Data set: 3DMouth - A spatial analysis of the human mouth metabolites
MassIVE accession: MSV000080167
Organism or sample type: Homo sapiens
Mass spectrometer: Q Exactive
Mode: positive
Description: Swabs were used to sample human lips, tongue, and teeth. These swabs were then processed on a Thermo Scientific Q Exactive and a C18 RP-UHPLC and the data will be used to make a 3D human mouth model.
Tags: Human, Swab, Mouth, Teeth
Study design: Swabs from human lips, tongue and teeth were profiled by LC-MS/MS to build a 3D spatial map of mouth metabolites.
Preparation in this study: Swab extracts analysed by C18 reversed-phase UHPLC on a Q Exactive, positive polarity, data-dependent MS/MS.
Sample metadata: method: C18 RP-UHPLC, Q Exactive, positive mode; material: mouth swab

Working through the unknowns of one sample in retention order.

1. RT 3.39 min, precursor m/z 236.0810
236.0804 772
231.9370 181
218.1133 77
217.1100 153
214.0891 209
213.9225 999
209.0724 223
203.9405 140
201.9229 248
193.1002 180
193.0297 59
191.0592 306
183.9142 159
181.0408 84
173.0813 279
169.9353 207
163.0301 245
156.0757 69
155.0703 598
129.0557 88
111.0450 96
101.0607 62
Precursor loses HCN to 209.0724, CH3NO to 191.0592.

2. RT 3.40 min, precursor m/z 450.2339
434.2099 196
433.2068 740 C20H33O10+ loss of NH3
389.1798 98 C18H29O9+ loss of C2H7NO
217.1067 176 C10H17O5+
173.0808 237 C8H13O4+
156.0737 95
155.0702 999 C8H11O3+
140.0699 44
129.0562 45 C6H9O3+
111.0444 136 C6H7O2+
83.0497 58 C5H7O+
[M+NH4]+ of C20H32O10, probably 1,4,7,14,17,20-hexaoxacyclohexacosane-8,13,21,26-tetrone, O=C1CCCCC(=O)OCCOCCOC(=O)CCCCC(=O)OCCOCCO1.
Possible structures for C20H32O10 [M+NH4]+ (probability): 1,4,7,14,17,20-hexaoxacyclohexacosane-8,13,21,26-tetrone, O=C1CCCCC(=O)OCCOCCOC(=O)CCCCC(=O)OCCOCCO1 (74%); other (26%)

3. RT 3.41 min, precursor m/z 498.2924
481.2751 169
349.1898 81 C16H29O8+ loss of C6H15NO3
305.1644 201 C14H25O7+ loss of C8H19NO4
262.1391 49
261.1337 463 C12H21O6+
224.7813 41
217.1069 416 C10H17O5+
199.0984 52 C10H15O4+
174.0860 63
173.0810 696 C8H13O4+
156.0752 84
155.0703 999 C8H11O3+
140.0702 45
137.0607 54 C8H9O2+
133.0875 146 C6H13O3+
111.0451 97 C6H7O2+
89.0613 223 C4H9O2+
83.0502 62 C5H7O+
Ion C22H44NO11+, likely [M+NH4]+ of C22H40O11; structure open. Likely class: Carboxylic acids and derivatives.

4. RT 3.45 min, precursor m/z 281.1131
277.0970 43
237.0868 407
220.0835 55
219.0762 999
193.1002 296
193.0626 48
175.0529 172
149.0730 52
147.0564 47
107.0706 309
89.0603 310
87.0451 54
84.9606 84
Tentative formulas, best first: C13H17N2O5+ 0.65. The first would be C13H16N2O5 as [M+H]+. If C13H17N2O5+: fragments: 237.0868 C11H13N2O4+, 219.0762 C11H11N2O3+, 193.1002 C10H13N2O2+, 193.0626 C9H9N2O3+, 175.0529 C9H7N2O2+, 149.0730 C8H9N2O+, 147.0564 C8H7N2O+, 107.0706 C4H11O3+, 89.0603 C4H9O2+, 87.0451 C4H7O2+.

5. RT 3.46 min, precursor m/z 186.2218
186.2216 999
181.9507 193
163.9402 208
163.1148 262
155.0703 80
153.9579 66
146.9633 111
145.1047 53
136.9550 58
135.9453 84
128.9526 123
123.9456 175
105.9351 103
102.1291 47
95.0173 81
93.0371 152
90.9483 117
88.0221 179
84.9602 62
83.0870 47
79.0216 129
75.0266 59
Tentative composition C12H28N+. This spectrum alone may not be enough to confirm it. Much of the strong signal is not assigned to this ion.

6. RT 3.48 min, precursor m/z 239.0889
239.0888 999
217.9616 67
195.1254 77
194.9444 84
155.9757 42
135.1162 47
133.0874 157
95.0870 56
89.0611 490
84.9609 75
Small ions: 95.0870 C7H11+, 89.0611 C4H9O2+.

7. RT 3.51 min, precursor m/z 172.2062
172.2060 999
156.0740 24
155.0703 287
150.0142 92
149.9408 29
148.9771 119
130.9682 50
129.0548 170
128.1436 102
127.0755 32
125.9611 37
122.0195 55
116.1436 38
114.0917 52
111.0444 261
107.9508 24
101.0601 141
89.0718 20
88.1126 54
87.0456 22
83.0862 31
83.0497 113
Tentative composition C11H26N+. This spectrum alone may not be enough to confirm it.

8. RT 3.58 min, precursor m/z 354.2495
308.9052 198
279.3391 51
147.1034 223 C7H15O3+
140.0699 84
103.0758 999 C5H11O2+
89.0607 64 C4H9O2+
79.9105 43
Ion C16H36NO7+, likely [M+NH4]+ of C16H32O7; structure open. Likely class: Organooxygen compounds.

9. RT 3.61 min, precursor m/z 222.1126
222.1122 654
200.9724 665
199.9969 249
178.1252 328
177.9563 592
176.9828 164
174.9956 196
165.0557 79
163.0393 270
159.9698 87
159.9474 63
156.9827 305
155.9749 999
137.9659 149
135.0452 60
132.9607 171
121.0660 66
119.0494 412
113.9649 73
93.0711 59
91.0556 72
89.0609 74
Ion formula C12H16NO3+; adduct and structure open. This scan alone may not settle the call. Much of the strong signal is not assigned to this ion.

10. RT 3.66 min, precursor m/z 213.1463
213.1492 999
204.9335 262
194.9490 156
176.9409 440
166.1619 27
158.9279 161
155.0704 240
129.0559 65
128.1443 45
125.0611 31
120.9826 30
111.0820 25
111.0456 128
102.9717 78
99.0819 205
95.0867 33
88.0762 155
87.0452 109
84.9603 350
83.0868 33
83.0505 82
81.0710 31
Unassigned.

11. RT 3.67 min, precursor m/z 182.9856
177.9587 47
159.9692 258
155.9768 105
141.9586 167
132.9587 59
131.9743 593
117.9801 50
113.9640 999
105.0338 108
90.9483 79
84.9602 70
Likely inorganic or metal-containing ion.

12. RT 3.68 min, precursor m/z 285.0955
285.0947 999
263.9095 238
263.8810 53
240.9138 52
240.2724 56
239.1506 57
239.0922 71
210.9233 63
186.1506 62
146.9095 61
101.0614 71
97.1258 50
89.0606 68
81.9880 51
Ion formula C11H18NaO7+; adduct and structure open. This ion alone may not settle the call.

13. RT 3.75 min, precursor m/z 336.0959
336.0955 999 C16H15N3NaO4+ precursor
321.8297 53
281.1226 50
223.7558 51
212.8387 46
199.0512 257
161.0698 46 C7H10N2NaO+ loss of C9H5NO3
123.8786 46
Ion C16H15N3NaO4+, likely [M+Na]+ of C16H15N3O4; structure open. This scan alone may not settle the call.

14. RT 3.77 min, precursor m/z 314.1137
177.0684 277 C9H9N2O2+ loss of C7H7NO2
151.0887 65 C8H11N2O+ loss of C8H5NO3
149.0596 81 C9H9O2+ loss of C7H7N3O2
139.0883 90 C7H11N2O+ loss of C9H5NO3
139.0603 101
138.0549 999 C7H8NO2+ loss of C9H8N2O2
110.0604 113 C6H8NO+
103.0767 48
89.0610 56
Tentative composition C16H16N3O4+. This ion alone may not settle the call.

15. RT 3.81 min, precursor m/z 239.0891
239.0887 999 C10H16NaO5+ precursor
234.9644 50
226.0522 46
220.9273 53
217.9617 50
199.0712 40
195.1254 165
194.9454 82
133.0877 272 C6H13O3+ loss of C4H3NaO2
95.0867 55 C7H11+ loss of C3H5NaO5
89.0611 573 C4H9O2+ loss of C6H7NaO3
84.9609 100
81.0706 43 C6H9+ loss of C4H7NaO5
[M+Na]+ of C10H16O5; best candidate, uncertain: Lactone G (AA-DEG), O=C1CCCCC(=O)OCCOCCO1. This ion alone may not settle the call.

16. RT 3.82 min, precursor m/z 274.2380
274.2374 915 C15H32NO3+ precursor
256.2270 72 C15H30NO2+ loss of H2O
250.9435 52
232.9322 66
229.2385 49
228.2320 269 C14H30NO+ loss of CH2O2
211.2283 217
210.2216 999 C14H28N+ loss of CH2O2 + H2O
128.1436 75 C8H18N+ loss of C7H14O3
Ion C15H32NO3+, likely [M+H]+ of C15H31NO3; structure open. This scan alone may not settle the call.

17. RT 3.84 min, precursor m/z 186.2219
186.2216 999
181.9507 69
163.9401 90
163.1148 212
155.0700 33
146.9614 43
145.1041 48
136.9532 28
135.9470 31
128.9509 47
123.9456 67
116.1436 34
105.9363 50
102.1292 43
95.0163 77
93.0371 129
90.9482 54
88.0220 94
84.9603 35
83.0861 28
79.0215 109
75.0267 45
Tentative composition C12H28N+. May be an in-source fragment.

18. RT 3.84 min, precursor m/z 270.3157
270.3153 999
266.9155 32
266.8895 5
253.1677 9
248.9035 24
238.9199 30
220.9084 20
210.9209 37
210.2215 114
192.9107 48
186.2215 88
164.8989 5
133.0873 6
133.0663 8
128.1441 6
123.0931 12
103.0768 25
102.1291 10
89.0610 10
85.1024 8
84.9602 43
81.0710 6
Tentative composition C18H40N+. This scan alone may not settle the call.

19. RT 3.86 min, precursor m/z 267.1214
267.1245 999 C12H20NaO5+ precursor
260.1212 82
244.8864 73
220.9075 81
199.1352 76 C11H19O3+ loss of CHNaO2
172.8291 64
167.0828 66
151.0748 55
136.0630 127
111.8981 57
109.1028 60 C8H13+ loss of C4H7NaO5
103.0764 82 C5H11O2+ loss of C7H9NaO3
95.0870 65 C7H11+ loss of C5H9NaO5
89.0609 111 C4H9O2+ loss of C8H11NaO3
87.0452 114 C4H7O2+ loss of C8H13NaO3
84.9610 106
81.0711 75 C6H9+ loss of C6H11NaO5
Tentative composition C12H20NaO5+. This spectrum alone may not be enough to confirm it.

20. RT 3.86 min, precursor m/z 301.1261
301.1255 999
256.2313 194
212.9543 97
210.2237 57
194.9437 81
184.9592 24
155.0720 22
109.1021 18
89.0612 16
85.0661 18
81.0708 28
Small ions: 109.1021 C8H13+, 89.0612 C4H9O2+, 81.0708 C6H9+.

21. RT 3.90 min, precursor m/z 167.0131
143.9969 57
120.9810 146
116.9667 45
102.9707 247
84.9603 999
Likely inorganic or metal-containing ion.

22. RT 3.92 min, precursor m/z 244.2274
244.2270 999 C14H30NO2+ precursor
228.2359 53
199.2254 128
198.2216 701 C13H28N+ loss of CH2O2
158.1175 218 C8H16NO2+ loss of C6H14
155.0705 84
128.1434 101 C8H18N+ loss of C6H12O2
115.0962 50
114.1279 73 C7H16N+ loss of C7H14O2
114.0916 901 C6H12NO+ loss of C8H18O
111.0454 36
106.0869 65 C4H12NO2+ loss of C10H18
102.0926 40 C5H12NO+ loss of C9H18O
88.0765 69 C4H10NO+ loss of C10H20O
83.0861 104 C6H11+ loss of C8H19NO2
Ion C14H30NO2+, likely [M+H]+ of C14H29NO2; structure open. Likely class: Carboxylic acids and derivatives. This scan alone may not settle the call.
